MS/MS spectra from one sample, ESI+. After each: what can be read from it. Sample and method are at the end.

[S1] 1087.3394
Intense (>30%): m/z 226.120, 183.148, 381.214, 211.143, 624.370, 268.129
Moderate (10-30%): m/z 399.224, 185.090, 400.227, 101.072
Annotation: Low-mass fragments fit 101.072 C4H9N2O+. It comes off at 5.1 min.

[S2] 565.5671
Intense (>30%): m/z 282.278 [C18H36NO+], 310.313 [C20H40NO+], 281.296 [C18H37N2+]
Moderate (10-30%): m/z 311.312, 563.315, 299.311, 563.371, 309.323, 283.284, 135.004
Annotation: Ion formula probably C36H73N2O2+. (p = 0.56). It comes off at 10.5 min.
Candidates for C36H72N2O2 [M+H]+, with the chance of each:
- N-[2-(hexadecanoylamino)ethyl]octadecanamide, CCCCCCCCCCCCCCCCCC(=O)NCCNC(=O)CCCCCCCCCCCCCCC 38%
- other 62%

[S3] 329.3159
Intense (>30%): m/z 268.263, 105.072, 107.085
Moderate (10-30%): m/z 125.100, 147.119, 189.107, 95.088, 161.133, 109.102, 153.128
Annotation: Low-mass fragments fit 109.102 C8H13+. It comes off at 6.0 min.

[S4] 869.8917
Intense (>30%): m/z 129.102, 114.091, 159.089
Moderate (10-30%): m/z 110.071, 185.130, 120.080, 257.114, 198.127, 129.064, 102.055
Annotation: Low-mass fragments fit 102.055 C4H8NO2+. It comes off at 4.7 min.

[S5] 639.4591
Intense (>30%): m/z 331.224 [C19H32NaO3+], 332.228
Moderate (10-30%): m/z 363.244
Faint (<10%): m/z 331.277, 364.256, 334.229
Annotation: A weak lead: FA 18:3;O methyl ester, C19H32O3, [2M+Na]+. This ion alone may not settle the call. (p = 0.70). It comes off at 7.9 min.

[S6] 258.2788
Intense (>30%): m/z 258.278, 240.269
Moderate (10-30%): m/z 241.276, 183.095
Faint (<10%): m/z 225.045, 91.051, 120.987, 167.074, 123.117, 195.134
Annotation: Ion formula probably C16H36NO+. It comes off at 6.3 min.

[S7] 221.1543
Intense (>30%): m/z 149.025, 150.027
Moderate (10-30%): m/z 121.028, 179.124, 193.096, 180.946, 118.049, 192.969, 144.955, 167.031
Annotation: Ion formula probably C14H21O2+. This scan alone may not settle the call. Some main peaks are unassigned, so the spectrum may be mixed. It comes off at 5.5 min.

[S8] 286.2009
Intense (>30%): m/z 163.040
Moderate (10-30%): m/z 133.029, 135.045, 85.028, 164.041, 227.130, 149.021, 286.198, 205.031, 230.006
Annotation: Ion formula probably C15H28NO4+. This scan alone may not settle the call. Some main peaks are unassigned, so the spectrum may be mixed. It comes off at 3.9 min.

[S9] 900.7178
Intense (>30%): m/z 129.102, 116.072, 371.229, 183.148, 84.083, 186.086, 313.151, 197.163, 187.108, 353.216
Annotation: Low-mass fragments fit 116.072 C5H10NO2+, 84.083 C5H10N+. Often a marker: 84.083 (lysine or pipecolate immonium); isomers are possible. It comes off at 3.4 min.

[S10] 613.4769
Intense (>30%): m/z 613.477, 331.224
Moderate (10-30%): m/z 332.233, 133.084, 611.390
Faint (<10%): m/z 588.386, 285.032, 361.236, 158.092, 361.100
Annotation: No confident match or formula. It comes off at 11.4 min.

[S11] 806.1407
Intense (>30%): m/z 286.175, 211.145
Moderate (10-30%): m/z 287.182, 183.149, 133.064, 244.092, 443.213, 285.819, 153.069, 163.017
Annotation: Not annotated. It comes off at 3.8 min.

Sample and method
Organism: Homo sapiens
Acquired on: maXis
Method: RPLC positive mode, maXis impact HD
Material: breast milk
Project: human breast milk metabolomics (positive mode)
Keywords: breast milk, prenatal, drugs
MassIVE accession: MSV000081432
